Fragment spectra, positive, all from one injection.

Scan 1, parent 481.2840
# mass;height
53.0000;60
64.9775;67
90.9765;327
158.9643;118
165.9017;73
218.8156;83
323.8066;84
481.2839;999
Ion formula probably C28H43NaO3P+. This ion alone may not settle the call. It comes off at 187 s.

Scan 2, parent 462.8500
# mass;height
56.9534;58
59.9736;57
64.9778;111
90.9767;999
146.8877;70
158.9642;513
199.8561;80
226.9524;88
Probably not a sample metabolite as such: salt cluster ion, C4H8O10Cl2Na6K+. It comes off at 192 s.

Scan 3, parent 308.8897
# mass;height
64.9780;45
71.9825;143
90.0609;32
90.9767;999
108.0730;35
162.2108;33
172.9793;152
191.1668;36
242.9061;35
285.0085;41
Likely inorganic or metal-containing ion. It comes off at 195 s.

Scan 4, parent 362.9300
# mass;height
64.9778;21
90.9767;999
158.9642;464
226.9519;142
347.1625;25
Probably not a sample metabolite as such: salt cluster ion, C2H9O10SNa6+. It comes off at 187 s.

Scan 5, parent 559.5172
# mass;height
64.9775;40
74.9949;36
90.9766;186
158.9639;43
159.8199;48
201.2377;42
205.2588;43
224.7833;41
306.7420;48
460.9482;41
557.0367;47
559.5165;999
Likely inorganic or metal-containing ion. It comes off at 188 s.

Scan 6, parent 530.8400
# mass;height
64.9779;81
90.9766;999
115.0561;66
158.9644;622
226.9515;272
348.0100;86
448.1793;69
Probably not a sample metabolite as such: salt cluster ion, C5H9O12Cl2Na7K+. It comes off at 194 s.

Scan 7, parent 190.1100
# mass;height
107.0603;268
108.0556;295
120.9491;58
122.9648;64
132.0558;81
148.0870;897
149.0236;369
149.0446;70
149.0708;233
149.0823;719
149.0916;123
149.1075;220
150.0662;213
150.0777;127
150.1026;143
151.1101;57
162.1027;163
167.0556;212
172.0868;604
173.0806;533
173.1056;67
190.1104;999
No annotation. It comes off at 182 s.

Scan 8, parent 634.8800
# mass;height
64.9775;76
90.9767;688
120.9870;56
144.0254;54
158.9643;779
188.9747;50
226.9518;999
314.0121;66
Likely inorganic or metal-containing ion. It comes off at 193 s.

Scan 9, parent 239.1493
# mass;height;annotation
59.0697;25;
62.9822;41;
69.0703;61;C5H9+
83.0857;53;C6H11+
89.0597;999;C4H9O2+
90.9768;122;
91.0541;124;C7H7+
121.1088;29;
133.0858;352;C6H13O3+
177.1580;32;
198.1283;69;
198.2213;55;
[M+H]+ of C10H22O6; best candidate, uncertain: pentaethylene glycol, OCCOCCOCCOCCOCCO. It comes off at 189 s.
Candidates for C10H22O6 [M+H]+, with the chance of each: pentaethylene glycol, OCCOCCOCCOCCOCCO: 0.52; none of these: 0.48

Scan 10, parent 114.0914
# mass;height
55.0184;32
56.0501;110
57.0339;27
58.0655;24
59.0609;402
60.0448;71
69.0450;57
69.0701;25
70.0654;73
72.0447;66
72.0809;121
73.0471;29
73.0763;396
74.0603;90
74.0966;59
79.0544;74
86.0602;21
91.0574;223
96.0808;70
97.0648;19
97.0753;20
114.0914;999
Ion C6H12NO+, likely [M+H]+ of C6H11NO; structure open. It comes off at 185 s.

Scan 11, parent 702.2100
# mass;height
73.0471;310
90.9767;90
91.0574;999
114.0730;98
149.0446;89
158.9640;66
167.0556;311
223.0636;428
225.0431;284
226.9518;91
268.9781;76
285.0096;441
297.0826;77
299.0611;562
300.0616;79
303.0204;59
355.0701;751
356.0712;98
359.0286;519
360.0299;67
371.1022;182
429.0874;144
Likely siloxane background ion. It comes off at 188 s.

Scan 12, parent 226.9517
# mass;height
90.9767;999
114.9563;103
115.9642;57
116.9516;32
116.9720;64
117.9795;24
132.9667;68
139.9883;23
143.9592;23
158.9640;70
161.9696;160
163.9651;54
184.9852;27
Likely inorganic or metal-containing ion. It comes off at 184 s.

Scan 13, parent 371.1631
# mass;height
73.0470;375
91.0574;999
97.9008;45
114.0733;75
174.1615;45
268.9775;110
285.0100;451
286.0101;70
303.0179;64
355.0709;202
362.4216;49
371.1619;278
Likely siloxane background ion. It comes off at 183 s.

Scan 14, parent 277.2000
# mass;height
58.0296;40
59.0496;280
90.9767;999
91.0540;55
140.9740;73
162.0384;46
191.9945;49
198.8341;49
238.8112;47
Unassigned. It comes off at 189 s.

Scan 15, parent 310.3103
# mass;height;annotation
55.0547;50;C4H7+
57.0703;56;C4H9+
60.0449;118;C2H6NO+
64.9776;83;
69.0704;103;C5H9+
71.0860;64;C5H11+
72.0733;47;
83.0855;229;C6H11+
89.0602;59;
90.9765;425;
97.1012;257;C7H13+
106.9508;53;
175.0348;135;
203.0459;53;
235.0657;56;
236.8733;52;
268.2995;132;C18H38N+ loss of C2H2O
310.3092;999;C20H40NO+ precursor
Ion C20H40NO+, likely [M+H]+ of C20H39NO; structure open. It comes off at 198 s.
Candidates for C20H39NO [M+H]+, with the chance of each: N-[(Z)-octadec-9-enyl]acetamide, CCCCCCCCC=CCCCCCCCCNC(C)=O: 0.33; none of these: 0.67

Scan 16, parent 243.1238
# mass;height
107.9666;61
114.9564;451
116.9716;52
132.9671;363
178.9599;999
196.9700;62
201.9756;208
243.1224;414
Likely inorganic or metal-containing ion. It comes off at 180 s.

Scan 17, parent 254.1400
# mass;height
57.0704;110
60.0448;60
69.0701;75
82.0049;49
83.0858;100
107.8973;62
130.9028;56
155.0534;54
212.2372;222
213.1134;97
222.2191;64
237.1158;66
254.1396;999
No annotation. It comes off at 183 s.

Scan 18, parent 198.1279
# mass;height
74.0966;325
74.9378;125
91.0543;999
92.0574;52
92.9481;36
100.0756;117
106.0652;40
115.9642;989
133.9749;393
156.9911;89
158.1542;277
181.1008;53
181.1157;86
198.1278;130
Composition C14H16N+; not identified further. Much of the strong signal is not assigned to this ion. It comes off at 181 s.

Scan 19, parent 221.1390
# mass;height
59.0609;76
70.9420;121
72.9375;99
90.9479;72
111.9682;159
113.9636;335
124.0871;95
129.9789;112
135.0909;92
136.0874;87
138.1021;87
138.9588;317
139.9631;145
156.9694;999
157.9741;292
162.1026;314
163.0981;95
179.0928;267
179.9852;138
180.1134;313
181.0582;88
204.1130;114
Precursor loses NH3 to 204.1130, C3H6 to 179.0928. It comes off at 184 s.

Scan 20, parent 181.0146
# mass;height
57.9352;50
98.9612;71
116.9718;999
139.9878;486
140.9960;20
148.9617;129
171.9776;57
Likely inorganic or metal-containing ion. It comes off at 198 s.

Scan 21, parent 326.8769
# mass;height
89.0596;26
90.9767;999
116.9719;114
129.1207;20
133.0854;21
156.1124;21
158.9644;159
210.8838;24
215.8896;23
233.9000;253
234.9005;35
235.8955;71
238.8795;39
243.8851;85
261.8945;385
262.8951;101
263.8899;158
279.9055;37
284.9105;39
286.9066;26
Likely inorganic or metal-containing ion. It comes off at 184 s.

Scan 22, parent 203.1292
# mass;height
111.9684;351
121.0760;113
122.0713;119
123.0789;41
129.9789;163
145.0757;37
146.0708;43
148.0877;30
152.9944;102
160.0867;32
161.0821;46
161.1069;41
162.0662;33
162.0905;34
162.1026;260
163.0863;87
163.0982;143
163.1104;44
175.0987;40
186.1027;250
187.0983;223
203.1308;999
Precursor loses NH3 to 186.1027, C2H4 to 175.0987, C3H6 to 161.0821. It comes off at 184 s.

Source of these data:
Mass spectrometer: Q Exactive
Run type: blank
Method: C18 RP-UHPLC positive, Q Exactive
Dataset: cheese cultures - Jan 2018
Tags: cheese, bacteria, fungi, untargeted
Accession: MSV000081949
